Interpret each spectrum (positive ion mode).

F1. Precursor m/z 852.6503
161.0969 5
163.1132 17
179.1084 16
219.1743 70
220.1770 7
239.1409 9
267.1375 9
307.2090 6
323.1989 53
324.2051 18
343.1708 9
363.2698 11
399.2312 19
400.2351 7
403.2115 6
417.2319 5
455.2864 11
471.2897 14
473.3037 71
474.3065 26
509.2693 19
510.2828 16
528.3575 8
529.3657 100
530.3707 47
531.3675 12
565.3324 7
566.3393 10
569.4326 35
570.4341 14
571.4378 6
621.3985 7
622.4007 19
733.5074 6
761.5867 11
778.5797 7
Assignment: Precursor loses C3H9NO2 to 761.5867. By mass alone: 163.1132 C11H15O+. Observed at 9.3 min.

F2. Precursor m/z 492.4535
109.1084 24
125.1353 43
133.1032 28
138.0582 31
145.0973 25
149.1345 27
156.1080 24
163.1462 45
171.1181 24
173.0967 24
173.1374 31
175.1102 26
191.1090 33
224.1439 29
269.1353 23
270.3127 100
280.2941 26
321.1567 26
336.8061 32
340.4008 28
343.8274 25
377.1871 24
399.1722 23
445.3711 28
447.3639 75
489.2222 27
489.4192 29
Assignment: By mass alone: 171.1181 C13H15+, 145.0973 C6H13N2O2+. Observed at 9.5 min.

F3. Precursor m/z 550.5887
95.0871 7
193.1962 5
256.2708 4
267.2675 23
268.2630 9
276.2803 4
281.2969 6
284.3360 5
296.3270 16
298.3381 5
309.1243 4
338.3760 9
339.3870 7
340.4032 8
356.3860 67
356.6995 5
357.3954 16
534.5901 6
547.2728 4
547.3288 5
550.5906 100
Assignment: Best ion formula, uncertain: C37H76NO+. This scan alone may not settle the call. Observed at 11.3 min.

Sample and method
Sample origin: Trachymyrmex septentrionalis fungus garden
Instrument: maXis
Sample metadata: extract: dichloromethane:methanol 2:1; method: C18 reversed phase, ESI positive, maXis Q-TOF; material: fungus garden
Dataset: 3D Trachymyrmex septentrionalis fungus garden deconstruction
